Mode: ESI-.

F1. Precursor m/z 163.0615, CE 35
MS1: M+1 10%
low, 0-5%: 109.0395 [C5H5N2O- (C2H2N2 lost)], 135.0443, 74.9927, 92.0240, 118.0400, 119.0241, 97.0399, 83.0238, 56.9946, 89.0418, 64.9039, 77.0135, 106.0400, 124.9578 | mid, 5-25%: 121.0400 [C6H5N2O- (CH2N2 lost)], 120.0557 [C6H6N3- (HNCO lost)], 65.0133 [C3HN2- (C4H6N2O lost)], 95.0603 [C5H7N2- (C2N2O lost)], 120.0430, 122.0349 [C5H4N3O- (C2H3N lost)], 66.0086, 146.0351 [C7H4N3O- (NH3 lost)], 81.0447 [C4H5N2- (C3H2N2O lost)], 65.9973 [C3NO- (C4H7N3 lost)] | high, 25-60%: 163.0616 [precursor], 82.0399 [C3H4N3- (C4H3NO lost)], 136.0506 [C6H6N3O- (HCN lost)] | top, 60-100%: 121.0509 [C5H5N4- (C2H2O lost)]
Which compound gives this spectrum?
Ion formula probably C7H7N4O-. Another ion of the same compound would help confirm this. It comes off at 15.9 min.

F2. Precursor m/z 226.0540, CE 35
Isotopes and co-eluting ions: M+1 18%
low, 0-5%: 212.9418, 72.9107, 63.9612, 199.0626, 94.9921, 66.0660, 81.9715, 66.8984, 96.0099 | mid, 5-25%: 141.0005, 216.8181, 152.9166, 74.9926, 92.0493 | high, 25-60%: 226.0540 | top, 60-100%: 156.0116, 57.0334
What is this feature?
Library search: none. Ranked ion formulas (unconfirmed): C10H12NO3S- (score 0.91, explains 57%). The first would be C10H13NO3S as [M-H]-. Under C10H12NO3S-: fragment formulas: 156.0116 C6H6NO2S-, 141.0005 C6H5O2S-, 92.0493 C6H6N-, 57.0334 C3H5O-. It comes off at 15.9 min.

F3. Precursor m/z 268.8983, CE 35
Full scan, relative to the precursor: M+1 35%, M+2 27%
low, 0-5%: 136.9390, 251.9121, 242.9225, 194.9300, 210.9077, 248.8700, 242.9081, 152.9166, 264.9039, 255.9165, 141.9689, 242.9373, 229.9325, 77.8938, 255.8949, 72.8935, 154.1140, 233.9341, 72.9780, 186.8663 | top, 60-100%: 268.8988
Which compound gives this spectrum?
Reads as inorganic or metal-containing ion. A better scan would help confirm this. It comes off at 15.9 min.

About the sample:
Instrument: Q Exactive
Treatment: 13C7,15N-labelled homarine
Time: 48 hours
Setting: Puget Sound seawater, 8 m depth, summer
Dose: 90 nM
Method: HILIC negative mode DDA
Material: marine particulate matter on filter
Latitude and longitude as deposited: 48.15 N, 123.01 W
Dataset: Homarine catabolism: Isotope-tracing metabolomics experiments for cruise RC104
